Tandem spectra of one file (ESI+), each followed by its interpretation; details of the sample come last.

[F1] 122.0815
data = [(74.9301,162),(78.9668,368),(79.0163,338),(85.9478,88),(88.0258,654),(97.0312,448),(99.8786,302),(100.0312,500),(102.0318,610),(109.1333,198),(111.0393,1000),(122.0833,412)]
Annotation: Tentative composition C4H12NO3+. This scan alone may not settle the call. Much of the strong signal is not assigned to this ion. Elutes at 80 s.

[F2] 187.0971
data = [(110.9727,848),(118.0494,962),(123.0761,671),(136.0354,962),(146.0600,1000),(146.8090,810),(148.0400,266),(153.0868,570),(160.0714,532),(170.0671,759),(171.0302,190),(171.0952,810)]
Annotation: Tentative composition C9H15O4+. This ion alone may not settle the call. Much of the strong signal is not assigned to this ion. Elutes at 83 s.

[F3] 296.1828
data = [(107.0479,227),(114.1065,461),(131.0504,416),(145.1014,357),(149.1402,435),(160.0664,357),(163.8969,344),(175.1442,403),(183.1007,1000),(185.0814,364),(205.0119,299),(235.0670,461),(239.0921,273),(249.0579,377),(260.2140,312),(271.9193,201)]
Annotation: By mass alone: 149.1402 C5H17N4O+. Elutes at 100 s.

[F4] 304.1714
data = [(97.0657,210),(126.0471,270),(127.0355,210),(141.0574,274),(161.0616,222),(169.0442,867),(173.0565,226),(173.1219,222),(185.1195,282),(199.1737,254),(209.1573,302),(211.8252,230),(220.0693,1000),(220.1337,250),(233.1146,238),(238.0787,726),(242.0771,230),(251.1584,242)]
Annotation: By mass alone: 97.0657 C6H9O+. Elutes at 148 s.

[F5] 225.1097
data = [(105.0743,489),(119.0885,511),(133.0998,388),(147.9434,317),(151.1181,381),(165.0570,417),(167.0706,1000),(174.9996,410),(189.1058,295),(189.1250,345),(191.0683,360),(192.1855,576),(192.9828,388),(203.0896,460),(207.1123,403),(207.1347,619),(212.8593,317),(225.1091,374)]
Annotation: Tentative composition C10H18NaO4+. This spectrum alone may not be enough to confirm it. Much of the strong signal is not assigned to this ion. Elutes at 158 s.

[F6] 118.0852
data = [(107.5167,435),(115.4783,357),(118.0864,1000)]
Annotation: Tentative composition C5H12NO2+. This scan alone may not settle the call. Elutes at 221 s.

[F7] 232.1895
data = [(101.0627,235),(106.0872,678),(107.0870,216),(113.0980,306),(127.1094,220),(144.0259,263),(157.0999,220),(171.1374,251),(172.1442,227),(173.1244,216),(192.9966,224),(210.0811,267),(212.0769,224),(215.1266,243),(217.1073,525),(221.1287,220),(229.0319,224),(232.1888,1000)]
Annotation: Tentative composition C12H26NO3+. Much of the strong signal is not assigned to this ion. Elutes at 227 s.

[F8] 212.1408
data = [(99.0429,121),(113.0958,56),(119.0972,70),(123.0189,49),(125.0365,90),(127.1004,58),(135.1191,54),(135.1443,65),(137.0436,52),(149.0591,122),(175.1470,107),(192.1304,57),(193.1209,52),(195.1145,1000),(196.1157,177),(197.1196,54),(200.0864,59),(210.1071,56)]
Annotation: Neutral losses: NH3 to 195.1145. Formula candidates: C8H23NO3P+ (45% of fragment height). Under C8H23NO3P+: main product ions: 195.1145 C8H20O3P+, 125.0365 C3H10O3P+. Elutes at 240 s.

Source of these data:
Species named by the depositors: Homo sapiens
Mass spectrometer: maXis
Preparation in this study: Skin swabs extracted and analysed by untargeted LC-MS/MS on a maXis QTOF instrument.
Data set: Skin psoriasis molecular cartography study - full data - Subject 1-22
